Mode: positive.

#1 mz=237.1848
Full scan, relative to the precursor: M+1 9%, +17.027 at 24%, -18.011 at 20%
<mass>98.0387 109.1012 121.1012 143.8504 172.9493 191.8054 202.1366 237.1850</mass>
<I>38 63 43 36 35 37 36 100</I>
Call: Best ion formula, uncertain: C15H25O2+. RT 4.5 min. Energy setting: 25.

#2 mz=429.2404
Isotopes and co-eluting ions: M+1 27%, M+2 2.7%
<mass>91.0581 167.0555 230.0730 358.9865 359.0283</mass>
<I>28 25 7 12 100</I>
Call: Likely siloxane background ion. This scan alone may not settle the call. (p = 0.93). RT 4.3 min. Energy setting: 25.

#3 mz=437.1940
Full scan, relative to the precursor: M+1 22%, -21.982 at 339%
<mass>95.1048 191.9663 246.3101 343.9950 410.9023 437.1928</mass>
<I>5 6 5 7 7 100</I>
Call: Best ion formula, uncertain: C24H30NaO6+. This ion alone may not settle the call. RT 4.6 min. Energy setting: 25.

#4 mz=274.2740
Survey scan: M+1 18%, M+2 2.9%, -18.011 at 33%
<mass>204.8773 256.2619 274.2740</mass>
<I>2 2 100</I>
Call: Best ion formula, uncertain: C16H36NO2+. This scan alone may not settle the call. RT 4.6 min. Energy setting: 25.

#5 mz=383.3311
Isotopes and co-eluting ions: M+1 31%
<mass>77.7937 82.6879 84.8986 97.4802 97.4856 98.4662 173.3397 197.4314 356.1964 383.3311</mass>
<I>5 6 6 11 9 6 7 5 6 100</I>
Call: Best ion formula, uncertain: C27H43O+. This scan alone may not settle the call. RT 4.6 min. Energy setting: 25.

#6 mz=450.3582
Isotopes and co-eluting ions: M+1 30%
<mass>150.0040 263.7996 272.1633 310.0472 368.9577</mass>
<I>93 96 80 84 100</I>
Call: Best ion formula, uncertain: C27H48NO4+. Much of the strong signal is not assigned to this ion. RT 4.3 min. Energy setting: 25.

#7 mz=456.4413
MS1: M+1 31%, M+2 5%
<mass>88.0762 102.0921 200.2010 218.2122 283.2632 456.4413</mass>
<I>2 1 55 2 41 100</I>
<ion>"" "" "C12H26NO+" "C12H28NO2+" "" "C28H58NO3+ (precursor)"</ion>
Call: Composition C28H58NO3+; not identified further. This scan alone may not settle the call. (p = 0.93). RT 4.5 min. Energy setting: 25.
Possible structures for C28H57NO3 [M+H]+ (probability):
- 0.05 6-(6-hydroxyhexylamino)hexyl 2-hexyldecanoate, CCCCCCCCC(CCCCCC)C(=O)OCCCCCCNCCCCCCO
- 0.04 CCCCCCC(C)(C(=O)OCCCCCCN(CC)CCCCO)C(C)CCCCC
- 0.03 8-(4-hydroxybutylamino)octyl 2-hexyldecanoate, CCCCCCCCC(CCCCCC)C(=O)OCCCCCCCCNCCCCO
- 0.03 7-(5-hydroxypentylamino)heptyl 2-hexyldecanoate, CCCCCCCCC(CCCCCC)C(=O)OCCCCCCCNCCCCCO
- 0.03 6-[ethyl(4-hydroxybutyl)amino]hexyl 2-hexyldecanoate, CCCCCCCCC(CCCCCC)C(=O)OCCCCCCN(CC)CCCCO
- 0.82 something else

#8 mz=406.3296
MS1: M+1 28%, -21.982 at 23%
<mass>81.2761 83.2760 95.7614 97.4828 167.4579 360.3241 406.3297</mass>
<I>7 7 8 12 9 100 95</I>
<ion>"" "" "" "" "" "C22H43NNaO+ (CH2O2 lost)" "C23H45NNaO3+ (precursor)"</ion>
Call: Best ion formula, uncertain: C23H45NNaO3+. This scan alone may not settle the call. (p = 0.90). RT 4.6 min. Energy setting: 25.
Possible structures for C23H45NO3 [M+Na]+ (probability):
- 0.21 Serinolamide A, CCCCCCCCCCCCCC=CCCC(=O)N(C)C(CO)COC
- 0.03 11-(dodecanoylamino)undecanoic acid, CCCCCCCCCCCC(=O)NCCCCCCCCCCC(=O)O
- 0.76 something else

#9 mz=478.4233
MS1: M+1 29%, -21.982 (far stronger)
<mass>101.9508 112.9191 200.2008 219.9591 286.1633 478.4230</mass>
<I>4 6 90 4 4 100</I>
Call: Best ion formula, uncertain: C28H57NNaO3+. This ion alone may not settle the call. RT 4.5 min. Energy setting: 25.

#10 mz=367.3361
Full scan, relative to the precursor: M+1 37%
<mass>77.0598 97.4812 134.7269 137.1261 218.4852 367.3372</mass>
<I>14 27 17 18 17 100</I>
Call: Best ion formula, uncertain: C27H43+. This scan alone may not settle the call. RT 4.3 min. Energy setting: 25.

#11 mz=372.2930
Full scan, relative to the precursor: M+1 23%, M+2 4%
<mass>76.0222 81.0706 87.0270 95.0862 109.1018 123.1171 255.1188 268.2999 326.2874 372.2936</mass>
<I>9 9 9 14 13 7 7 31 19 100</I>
<ion>"C2H6NS+" "C6H9+" "C4H7S+" "C7H11+" "C8H13+" "C9H15+" "" "" "" "C21H42NO2S+ (precursor)"</ion>
Call: Ion C21H42NO2S+, likely [M+H]+ of C21H41NO2S; structure open. Class: Carboxylic acids and derivatives. (p = 0.91). RT 4.5 min. Energy setting: 25.
Possible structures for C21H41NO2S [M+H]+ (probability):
- 0.22 CCCCCCCCCCCCCCCCCC1NC(C(=O)O)CS1 (in silico)
- 0.78 something else

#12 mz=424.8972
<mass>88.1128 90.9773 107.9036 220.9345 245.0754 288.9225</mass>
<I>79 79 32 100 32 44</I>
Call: Likely inorganic or metal-containing ion. (p = 0.80) The spectrum may be mixed. RT 4.6 min. Energy setting: 25.

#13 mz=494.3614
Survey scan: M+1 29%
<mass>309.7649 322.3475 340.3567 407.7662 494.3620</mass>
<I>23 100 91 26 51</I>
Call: Best ion formula, uncertain: C25H53NO6P+. This scan alone may not settle the call. RT 4.6 min. Energy setting: 25.

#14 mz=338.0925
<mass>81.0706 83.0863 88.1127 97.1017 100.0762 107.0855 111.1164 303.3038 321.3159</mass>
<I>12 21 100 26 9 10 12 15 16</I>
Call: By mass alone: 107.0855 C8H11+, 100.0762 C5H10NO+, 97.1017 C7H13+, 88.1127 C5H14N+, 83.0863 C6H11+, 81.0706 C6H9+. The spectrum may be mixed. RT 4.5 min. Energy setting: 25.

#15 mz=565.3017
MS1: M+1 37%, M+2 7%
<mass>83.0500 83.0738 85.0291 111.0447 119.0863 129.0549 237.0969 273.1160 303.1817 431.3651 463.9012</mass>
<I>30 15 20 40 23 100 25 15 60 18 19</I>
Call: By mass alone: 129.0549 C6H9O3+, 119.0863 C9H11+, 111.0447 C6H7O2+, 85.0291 C4H5O2+, 83.0500 C5H7O+. Candidate ion formulas, none certain: C31H41N4O6+, score 0.18. RT 4.3 min. Energy setting: 25.

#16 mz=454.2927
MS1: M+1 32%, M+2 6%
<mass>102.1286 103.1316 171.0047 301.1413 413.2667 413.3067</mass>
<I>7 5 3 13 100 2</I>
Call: Best ion formula, uncertain: C21H45NO7P+. This scan alone may not settle the call. RT 4.3 min. Energy setting: 25.

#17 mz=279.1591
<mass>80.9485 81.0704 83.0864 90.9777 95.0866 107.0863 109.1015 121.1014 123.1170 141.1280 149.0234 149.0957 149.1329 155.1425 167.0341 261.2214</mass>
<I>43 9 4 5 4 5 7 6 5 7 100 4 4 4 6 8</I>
<ion>"" "C6H9+ (C10H14O4 lost)" "C6H11+ (C10H12O4 lost)" "" "C7H11+ (C9H12O4 lost)" "C8H11+ (C8H12O4 lost)" "C8H13+ (C8H10O4 lost)" "C9H13+ (C7H10O4 lost)" "C9H15+ (C7H8O4 lost)" "C9H17O+ (C7H6O3 lost)" "C8H5O3+ (C8H18O lost)" "" "" "" "C8H7O4+ (C8H16 lost)" ""</ion>
Call: Tentatively Dibutyl phthalate, CCCCOC(=O)c1ccccc1C(=O)OCCCC or a related isomer (C16H22O4, [M+H]+). Class: Benzene and substituted derivatives. (p = 0.67) The spectrum may be mixed. RT 4.3 min. Energy setting: 25.
Possible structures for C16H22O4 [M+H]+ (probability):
- 0.67 Dibutyl phthalate, CCCCOC(=O)c1ccccc1C(=O)OCCCC
- 0.07 Diisobutyl phthalate, CC(C)COC(=O)c1ccccc1C(=O)OCC(C)C
- 0.26 something else

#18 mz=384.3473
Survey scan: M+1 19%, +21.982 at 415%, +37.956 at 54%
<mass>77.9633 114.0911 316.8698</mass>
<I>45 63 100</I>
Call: Best ion formula, uncertain: C23H46NO3+. RT 4.5 min. Energy setting: 25.

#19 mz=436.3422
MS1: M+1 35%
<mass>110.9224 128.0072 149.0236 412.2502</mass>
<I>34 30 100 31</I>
<ion>"" "" "C8H5O3+" ""</ion>
Call: Best ion formula, uncertain: C26H46NO4+. Class: Benzene and substituted derivatives. (p = 0.88). RT 4.3 min. Energy setting: 25.

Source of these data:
Mass spectrometer: Thermo Q Exactive Orbitrap
Run type: pooled QC
Method: positive ion mode
Sample: material: Renal cancer cells (RCC4); sample source: Renal cancer cells (RCC4) Factor Value[Ion; chromatography: Reversed phase; ACQUITY UPLC CSH C18 (150 x 2.1mm,1.7um)
Dataset: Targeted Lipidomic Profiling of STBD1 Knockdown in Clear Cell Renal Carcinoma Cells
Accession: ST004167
